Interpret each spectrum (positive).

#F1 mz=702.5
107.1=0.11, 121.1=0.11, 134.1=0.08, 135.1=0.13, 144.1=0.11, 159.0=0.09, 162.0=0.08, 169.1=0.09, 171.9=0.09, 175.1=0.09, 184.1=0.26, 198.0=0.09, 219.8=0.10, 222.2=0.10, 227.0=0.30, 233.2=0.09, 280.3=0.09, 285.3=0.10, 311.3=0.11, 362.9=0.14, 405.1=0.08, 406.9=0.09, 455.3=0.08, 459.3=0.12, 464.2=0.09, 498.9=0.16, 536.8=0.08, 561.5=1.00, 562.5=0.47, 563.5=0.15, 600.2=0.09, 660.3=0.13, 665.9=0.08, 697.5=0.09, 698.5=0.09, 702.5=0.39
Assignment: Ion formula probably C38H73NO8P+. It comes off at 571 s.

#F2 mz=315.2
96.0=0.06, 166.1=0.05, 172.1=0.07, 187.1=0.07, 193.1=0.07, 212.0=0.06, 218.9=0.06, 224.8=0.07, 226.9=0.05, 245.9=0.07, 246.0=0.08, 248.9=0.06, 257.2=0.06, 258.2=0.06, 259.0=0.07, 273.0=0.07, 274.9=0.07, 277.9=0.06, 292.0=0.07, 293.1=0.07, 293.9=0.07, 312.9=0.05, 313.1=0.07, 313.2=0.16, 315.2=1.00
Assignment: Ion formula probably C14H32N2NaO4+. This ion alone may not settle the call. It comes off at 103 s.

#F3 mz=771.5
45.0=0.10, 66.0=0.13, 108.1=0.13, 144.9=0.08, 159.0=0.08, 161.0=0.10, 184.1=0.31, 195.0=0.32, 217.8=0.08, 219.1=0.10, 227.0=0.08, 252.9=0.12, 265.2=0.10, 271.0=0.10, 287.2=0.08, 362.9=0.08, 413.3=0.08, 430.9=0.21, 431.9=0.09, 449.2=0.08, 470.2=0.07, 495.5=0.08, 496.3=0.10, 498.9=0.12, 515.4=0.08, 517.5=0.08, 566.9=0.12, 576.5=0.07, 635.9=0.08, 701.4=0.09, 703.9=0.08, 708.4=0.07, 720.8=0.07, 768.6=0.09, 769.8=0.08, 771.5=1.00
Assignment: Tentatively the lipid PS 34:5 (C40H68NO10P, [M+NH4]+). It comes off at 621 s.

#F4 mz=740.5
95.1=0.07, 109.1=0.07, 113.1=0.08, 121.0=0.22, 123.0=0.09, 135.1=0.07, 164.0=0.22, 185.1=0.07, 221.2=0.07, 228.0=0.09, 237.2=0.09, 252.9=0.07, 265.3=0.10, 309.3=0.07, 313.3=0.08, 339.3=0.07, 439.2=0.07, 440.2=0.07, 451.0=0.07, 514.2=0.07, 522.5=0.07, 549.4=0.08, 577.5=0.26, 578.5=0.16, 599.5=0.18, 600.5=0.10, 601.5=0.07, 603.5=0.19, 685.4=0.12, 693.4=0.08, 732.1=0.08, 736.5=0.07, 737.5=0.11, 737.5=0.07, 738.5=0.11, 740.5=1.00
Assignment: Ion formula probably C39H76NNaO8P+. This ion alone may not settle the call. It comes off at 546 s.

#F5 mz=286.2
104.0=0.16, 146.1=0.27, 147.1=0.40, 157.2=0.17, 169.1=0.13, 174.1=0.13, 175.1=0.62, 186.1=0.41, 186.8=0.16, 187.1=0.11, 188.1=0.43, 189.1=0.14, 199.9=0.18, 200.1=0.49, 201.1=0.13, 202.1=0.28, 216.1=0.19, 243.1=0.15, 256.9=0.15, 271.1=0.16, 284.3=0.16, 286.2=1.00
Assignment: Ion formula probably C18H24NO2+. It comes off at 561 s.

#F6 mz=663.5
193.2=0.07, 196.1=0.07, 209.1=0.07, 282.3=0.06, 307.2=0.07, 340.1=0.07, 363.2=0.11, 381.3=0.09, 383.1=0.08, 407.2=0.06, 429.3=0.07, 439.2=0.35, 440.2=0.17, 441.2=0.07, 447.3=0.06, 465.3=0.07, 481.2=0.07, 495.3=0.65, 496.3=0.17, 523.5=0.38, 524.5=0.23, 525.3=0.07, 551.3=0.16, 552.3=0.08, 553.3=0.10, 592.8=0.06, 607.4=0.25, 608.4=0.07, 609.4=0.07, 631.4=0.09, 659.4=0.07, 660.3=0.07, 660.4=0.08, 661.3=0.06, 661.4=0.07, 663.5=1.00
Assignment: Likely formula C42H63O4P ([M+H]+, ion C42H64O4P+). It comes off at 566 s.

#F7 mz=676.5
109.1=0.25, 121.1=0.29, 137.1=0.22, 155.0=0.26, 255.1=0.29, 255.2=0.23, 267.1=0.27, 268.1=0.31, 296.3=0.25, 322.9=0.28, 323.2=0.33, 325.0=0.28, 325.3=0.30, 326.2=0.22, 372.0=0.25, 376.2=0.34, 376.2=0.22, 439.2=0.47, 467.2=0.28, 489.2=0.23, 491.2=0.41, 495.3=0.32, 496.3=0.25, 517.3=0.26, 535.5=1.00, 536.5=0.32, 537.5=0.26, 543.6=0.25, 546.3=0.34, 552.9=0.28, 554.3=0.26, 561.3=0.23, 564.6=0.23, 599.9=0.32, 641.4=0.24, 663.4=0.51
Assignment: Tentatively the lipid PE 31:1 (C36H70NO8P, [M+H]+). It comes off at 485 s.

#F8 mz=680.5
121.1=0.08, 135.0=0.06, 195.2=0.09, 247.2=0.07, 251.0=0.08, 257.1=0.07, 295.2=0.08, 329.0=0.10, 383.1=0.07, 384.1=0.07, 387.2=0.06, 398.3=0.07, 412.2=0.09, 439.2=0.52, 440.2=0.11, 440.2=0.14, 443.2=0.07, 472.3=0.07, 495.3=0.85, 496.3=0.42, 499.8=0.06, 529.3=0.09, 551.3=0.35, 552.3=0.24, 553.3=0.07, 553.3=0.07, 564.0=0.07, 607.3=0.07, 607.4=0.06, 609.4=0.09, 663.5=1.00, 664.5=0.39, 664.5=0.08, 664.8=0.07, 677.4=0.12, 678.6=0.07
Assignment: Ion formula probably C42H67NO4P+. It comes off at 588 s.

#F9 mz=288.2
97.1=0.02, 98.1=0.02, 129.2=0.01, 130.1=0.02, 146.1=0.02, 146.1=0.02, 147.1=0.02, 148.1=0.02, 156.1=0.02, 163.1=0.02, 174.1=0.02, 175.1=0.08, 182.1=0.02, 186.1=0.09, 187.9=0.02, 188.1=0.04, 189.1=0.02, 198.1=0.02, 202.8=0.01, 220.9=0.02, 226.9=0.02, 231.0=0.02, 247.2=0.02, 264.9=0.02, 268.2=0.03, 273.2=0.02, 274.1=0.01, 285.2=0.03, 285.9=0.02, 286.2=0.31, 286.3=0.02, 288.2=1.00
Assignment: Ion formula probably C18H26NO2+. It comes off at 443 s.

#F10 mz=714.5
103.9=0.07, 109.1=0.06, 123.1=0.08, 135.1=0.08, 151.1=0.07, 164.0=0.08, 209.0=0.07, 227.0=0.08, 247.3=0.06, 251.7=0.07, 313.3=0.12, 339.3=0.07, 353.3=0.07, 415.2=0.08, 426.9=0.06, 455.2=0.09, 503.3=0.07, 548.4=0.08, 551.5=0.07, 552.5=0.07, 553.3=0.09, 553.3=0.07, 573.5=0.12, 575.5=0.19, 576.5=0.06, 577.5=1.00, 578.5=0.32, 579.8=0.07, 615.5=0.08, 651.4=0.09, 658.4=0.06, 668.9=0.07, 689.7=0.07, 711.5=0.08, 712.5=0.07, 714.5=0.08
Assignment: Ion formula probably C39H73NO8P+. It comes off at 505 s.

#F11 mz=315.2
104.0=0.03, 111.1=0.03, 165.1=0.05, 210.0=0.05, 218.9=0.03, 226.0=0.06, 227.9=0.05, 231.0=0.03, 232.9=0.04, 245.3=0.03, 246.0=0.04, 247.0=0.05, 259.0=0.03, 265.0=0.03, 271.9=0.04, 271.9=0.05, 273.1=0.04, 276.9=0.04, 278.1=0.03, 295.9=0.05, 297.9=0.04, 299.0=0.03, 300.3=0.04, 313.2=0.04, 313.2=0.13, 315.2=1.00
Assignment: Ion formula probably C14H32N2NaO4+. This ion alone may not settle the call. It comes off at 128 s.

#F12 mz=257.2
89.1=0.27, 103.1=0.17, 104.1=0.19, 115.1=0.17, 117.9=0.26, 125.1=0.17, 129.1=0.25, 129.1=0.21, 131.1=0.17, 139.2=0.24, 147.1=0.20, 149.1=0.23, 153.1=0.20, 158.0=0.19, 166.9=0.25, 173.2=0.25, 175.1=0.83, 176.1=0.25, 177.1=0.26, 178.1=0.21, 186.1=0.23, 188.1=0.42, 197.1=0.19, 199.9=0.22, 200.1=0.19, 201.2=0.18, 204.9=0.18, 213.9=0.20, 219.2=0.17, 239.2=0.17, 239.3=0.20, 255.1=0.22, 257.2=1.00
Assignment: Ion formula probably C16H33O2+. It comes off at 510 s.

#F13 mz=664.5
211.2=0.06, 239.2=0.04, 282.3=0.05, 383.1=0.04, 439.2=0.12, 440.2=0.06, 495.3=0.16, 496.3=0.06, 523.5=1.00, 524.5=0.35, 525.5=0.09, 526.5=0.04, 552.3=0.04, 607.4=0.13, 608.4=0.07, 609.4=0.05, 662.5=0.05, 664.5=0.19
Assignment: Ion formula probably C35H71NO8P+. Class: Glycerophospholipids. This scan alone may not settle the call. It comes off at 569 s.

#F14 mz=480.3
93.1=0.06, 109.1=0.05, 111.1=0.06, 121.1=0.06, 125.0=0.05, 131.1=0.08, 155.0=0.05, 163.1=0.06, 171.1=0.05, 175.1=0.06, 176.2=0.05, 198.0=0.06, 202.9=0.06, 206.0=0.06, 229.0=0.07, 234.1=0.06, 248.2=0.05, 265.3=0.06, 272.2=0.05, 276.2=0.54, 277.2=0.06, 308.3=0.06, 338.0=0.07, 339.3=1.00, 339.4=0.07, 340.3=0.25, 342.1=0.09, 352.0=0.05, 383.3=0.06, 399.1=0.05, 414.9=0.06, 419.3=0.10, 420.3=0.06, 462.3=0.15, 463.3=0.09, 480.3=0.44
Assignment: Probably LPE 18:1, C23H46NO7P, as [M+H]+. It comes off at 320 s.

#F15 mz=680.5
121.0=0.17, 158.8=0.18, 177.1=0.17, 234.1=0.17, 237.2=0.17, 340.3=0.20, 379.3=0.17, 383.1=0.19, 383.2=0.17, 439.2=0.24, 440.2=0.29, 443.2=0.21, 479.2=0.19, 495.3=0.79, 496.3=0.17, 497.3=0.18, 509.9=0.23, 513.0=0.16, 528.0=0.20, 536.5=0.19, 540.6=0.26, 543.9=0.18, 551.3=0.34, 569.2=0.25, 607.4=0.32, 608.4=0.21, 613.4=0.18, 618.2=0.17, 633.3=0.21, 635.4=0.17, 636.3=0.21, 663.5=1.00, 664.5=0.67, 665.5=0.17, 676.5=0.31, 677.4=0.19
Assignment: [M+NH4]+ of C42H63O4P; best candidate, uncertain: Tris(2,4-di-tert-butylphenyl)phosphate, CC(C)(C)c1ccc(OP(=O)(Oc2ccc(C(C)(C)C)cc2C(C)(C)C)Oc2ccc(C(C)(C)C)cc2C(C)(C)C)c(C(C)(C)C)c1. It comes off at 547 s.

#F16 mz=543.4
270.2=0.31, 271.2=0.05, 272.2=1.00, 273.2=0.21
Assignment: Ion formula probably C36H51N2O2+. It comes off at 227 s.

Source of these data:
Species: Pseudomonas
Mass spectrometer: maXis
Study design: Pseudomonas isolates from human cystic fibrosis lungs were cultured and extracted with ethyl acetate or methanol for metabolomics. Controls are solvent or medium blanks. The design compares extraction solvents across isolates.
Preparation in this study: Bacterial cultures extracted with ethyl acetate or methanol; LC-MS on a maXis qTOF.
Run details: extract: ethyl acetate
Data set: Pseudomonas Isolates HumanLung CF
Repository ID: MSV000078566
